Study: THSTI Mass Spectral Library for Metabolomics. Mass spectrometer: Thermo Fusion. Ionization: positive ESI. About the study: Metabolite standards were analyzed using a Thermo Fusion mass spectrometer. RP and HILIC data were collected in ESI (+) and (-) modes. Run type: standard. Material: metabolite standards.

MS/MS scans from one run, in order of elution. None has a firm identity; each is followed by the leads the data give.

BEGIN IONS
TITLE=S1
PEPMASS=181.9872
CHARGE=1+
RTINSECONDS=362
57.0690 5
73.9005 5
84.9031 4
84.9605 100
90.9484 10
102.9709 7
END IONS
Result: Likely inorganic or metal-containing ion. A better scan would help confirm this.

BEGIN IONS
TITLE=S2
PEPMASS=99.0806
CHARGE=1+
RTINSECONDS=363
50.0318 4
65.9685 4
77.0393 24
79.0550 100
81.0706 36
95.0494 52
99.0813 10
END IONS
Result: C6H11O+; most likely C6H10O as [M+H]+. No structure assigned.

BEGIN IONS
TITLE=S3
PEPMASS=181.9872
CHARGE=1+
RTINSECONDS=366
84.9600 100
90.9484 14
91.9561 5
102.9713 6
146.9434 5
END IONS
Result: Likely inorganic or metal-containing ion. A better scan would help confirm this.

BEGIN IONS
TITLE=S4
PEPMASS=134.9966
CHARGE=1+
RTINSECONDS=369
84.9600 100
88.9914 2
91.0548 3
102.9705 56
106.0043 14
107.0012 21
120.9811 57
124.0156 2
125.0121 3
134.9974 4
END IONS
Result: Probably not a sample metabolite as such: calcium adduct ion, CaC2H7O4+.

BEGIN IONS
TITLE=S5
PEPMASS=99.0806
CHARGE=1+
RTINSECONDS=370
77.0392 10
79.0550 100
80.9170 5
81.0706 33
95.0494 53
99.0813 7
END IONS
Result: C6H11O+; most likely C6H10O as [M+H]+. No structure assigned.

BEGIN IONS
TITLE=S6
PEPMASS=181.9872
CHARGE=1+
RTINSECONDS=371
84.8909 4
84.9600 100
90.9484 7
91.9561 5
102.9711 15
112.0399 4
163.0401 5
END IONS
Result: Likely inorganic or metal-containing ion. A better scan would help confirm this.

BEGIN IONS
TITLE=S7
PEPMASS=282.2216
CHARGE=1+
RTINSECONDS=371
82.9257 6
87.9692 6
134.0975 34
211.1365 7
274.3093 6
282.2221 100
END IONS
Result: Composition C20H28N+; not identified further. A better scan would help confirm this.

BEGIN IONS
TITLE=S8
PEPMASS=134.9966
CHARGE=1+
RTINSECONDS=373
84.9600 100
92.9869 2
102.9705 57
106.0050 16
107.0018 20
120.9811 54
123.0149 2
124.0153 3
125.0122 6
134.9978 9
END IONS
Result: Likely metal adduct ion.

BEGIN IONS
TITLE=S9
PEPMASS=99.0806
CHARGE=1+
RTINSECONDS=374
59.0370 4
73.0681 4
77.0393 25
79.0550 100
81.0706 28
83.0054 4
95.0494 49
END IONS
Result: C6H11O+; most likely C6H10O as [M+H]+. No structure assigned.

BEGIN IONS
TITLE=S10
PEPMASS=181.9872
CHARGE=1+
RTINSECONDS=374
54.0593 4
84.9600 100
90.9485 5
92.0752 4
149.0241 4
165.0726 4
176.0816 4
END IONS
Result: Likely inorganic or metal-containing ion.

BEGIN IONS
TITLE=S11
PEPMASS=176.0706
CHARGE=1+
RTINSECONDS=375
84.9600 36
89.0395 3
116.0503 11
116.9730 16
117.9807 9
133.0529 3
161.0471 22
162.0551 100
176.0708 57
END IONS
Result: C10H10NO2+; most likely C10H9NO2 as [M+H]+. No structure assigned.
Peak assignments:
176.0708 precursor
162.0551 C9H8NO2+ (CH2 lost)
161.0471 C9H7NO2+•
116.0503 C8H6N+ (C2H4O2 lost)
Chance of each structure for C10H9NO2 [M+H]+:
2-methoxyquinolin-8-ol, COc1ccc2cccc(O)c2n1 7%
2-methoxyquinolin-6-ol, COc1ccc2cc(O)ccc2n1 5%
2-methoxyquinolin-7-ol, COc1ccc2ccc(O)cc2n1 4%
something else 84%

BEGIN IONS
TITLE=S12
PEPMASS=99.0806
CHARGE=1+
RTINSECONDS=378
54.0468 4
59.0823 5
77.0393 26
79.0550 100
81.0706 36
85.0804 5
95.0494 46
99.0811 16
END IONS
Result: C6H11O+; most likely C6H10O as [M+H]+. No structure assigned.

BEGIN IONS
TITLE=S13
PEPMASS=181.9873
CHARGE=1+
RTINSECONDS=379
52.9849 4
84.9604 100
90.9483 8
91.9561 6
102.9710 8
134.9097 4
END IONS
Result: Likely inorganic or metal-containing ion. A better scan would help confirm this.

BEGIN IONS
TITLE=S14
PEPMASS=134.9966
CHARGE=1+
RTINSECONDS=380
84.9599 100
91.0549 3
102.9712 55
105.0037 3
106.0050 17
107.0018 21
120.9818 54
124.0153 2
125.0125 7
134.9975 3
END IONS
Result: Probably not a sample metabolite as such: calcium adduct ion, CaC2H7O4+.

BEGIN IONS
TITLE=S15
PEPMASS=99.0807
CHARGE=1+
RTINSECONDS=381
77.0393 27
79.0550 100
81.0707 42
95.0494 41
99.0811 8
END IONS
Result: C6H11O+; most likely C6H10O as [M+H]+. No structure assigned.

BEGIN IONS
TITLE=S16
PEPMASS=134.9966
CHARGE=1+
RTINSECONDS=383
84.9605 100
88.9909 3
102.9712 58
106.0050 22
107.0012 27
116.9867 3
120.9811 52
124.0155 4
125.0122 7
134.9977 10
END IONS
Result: Likely metal adduct ion.

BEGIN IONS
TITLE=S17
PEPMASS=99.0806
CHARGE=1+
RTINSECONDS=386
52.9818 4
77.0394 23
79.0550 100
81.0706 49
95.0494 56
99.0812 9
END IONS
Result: C6H11O+; most likely C6H10O as [M+H]+. No structure assigned.

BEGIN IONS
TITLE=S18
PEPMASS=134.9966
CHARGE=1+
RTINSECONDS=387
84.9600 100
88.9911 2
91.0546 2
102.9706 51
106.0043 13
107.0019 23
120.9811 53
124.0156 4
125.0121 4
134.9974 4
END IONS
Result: Likely metal adduct ion.

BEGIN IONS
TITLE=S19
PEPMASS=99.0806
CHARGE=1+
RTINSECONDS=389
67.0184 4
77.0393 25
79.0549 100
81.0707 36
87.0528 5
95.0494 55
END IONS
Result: C6H11O+; most likely C6H10O as [M+H]+. No structure assigned.

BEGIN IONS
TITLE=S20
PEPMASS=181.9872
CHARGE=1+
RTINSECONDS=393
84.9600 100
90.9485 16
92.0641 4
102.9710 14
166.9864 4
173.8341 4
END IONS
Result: Likely inorganic or metal-containing ion. A better scan would help confirm this.

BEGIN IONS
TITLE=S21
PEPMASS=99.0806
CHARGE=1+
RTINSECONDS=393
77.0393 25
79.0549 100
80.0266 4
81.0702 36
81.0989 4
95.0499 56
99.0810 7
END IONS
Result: C6H11O+; most likely C6H10O as [M+H]+. No structure assigned.

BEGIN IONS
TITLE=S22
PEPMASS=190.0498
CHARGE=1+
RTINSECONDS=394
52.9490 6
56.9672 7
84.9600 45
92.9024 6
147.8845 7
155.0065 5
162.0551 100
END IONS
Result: Tentatively Kynurenic acid, O=C(O)c1cc(=O)c2ccccc2[nH]1 (C10H7NO3, [M+H]+).
Peak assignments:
162.0551 C9H8NO2+ (CO lost)
Chance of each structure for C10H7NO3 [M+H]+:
Kynurenic acid, O=C(O)c1cc(=O)c2ccccc2[nH]1 68%
8-hydroxy-2-quinolinecarboxylic acid, O=C(O)c1ccc2cccc(O)c2n1 4%
something else 28%

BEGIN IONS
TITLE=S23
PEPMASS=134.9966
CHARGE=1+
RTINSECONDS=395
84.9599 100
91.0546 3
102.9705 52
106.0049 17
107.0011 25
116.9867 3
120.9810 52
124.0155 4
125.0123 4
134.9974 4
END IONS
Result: Likely metal adduct ion.

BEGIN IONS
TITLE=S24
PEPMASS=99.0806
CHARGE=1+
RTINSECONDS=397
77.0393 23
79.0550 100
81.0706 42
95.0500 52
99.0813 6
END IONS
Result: C6H11O+; most likely C6H10O as [M+H]+. No structure assigned.

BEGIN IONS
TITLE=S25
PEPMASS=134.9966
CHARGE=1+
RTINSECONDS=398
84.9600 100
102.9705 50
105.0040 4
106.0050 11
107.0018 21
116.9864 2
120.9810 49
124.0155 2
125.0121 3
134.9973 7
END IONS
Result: Likely metal adduct ion.

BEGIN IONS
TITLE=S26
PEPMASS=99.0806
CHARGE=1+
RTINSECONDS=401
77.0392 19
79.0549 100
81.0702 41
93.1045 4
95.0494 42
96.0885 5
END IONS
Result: C6H11O+; most likely C6H10O as [M+H]+. No structure assigned.

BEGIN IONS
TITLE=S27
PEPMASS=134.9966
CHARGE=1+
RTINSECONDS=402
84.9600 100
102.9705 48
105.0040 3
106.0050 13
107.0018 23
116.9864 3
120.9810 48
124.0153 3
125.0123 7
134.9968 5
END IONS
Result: Likely metal adduct ion.

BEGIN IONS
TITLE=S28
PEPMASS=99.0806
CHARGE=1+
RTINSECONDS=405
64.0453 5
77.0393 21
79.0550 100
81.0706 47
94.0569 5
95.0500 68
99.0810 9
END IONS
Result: C6H11O+; most likely C6H10O as [M+H]+. No structure assigned.

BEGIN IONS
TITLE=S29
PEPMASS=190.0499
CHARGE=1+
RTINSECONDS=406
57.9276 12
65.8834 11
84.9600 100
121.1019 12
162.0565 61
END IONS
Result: Ion formula probably C10H8NO3+. Much of the strong signal is not assigned to this ion.

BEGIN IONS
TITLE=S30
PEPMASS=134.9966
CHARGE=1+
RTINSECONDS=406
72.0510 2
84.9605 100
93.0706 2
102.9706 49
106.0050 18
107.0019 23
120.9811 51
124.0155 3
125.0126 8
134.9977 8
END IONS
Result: Probably not a sample metabolite as such: calcium adduct ion, CaC2H7O4+.

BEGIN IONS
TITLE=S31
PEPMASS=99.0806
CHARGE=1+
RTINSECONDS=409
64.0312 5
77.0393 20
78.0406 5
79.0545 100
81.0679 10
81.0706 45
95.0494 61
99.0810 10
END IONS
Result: C6H11O+; most likely C6H10O as [M+H]+. No structure assigned.

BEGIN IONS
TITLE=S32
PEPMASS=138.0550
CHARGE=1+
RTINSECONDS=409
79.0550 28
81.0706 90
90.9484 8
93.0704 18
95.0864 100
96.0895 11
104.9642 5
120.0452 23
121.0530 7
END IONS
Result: Composition C7H8NO2+; not identified further. Much of the strong signal is not assigned to this ion.

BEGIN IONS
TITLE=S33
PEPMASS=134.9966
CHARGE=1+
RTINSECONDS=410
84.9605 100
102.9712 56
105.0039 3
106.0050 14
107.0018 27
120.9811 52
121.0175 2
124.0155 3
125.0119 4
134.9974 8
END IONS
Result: Likely metal adduct ion.

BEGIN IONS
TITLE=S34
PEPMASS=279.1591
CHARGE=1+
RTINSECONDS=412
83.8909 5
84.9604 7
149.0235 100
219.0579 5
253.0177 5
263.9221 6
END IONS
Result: C16H23O4+; most likely C16H22O4 as [M+H]+. No structure assigned. Likely class: Benzene and substituted derivatives.
Peak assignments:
149.0235 C8H5O3+
Chance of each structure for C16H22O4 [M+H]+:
Dibutyl phthalate, CCCCOC(=O)c1ccccc1C(=O)OCCCC 30%
Diisobutyl phthalate, CC(C)COC(=O)c1ccccc1C(=O)OCC(C)C 8%
something else 62%
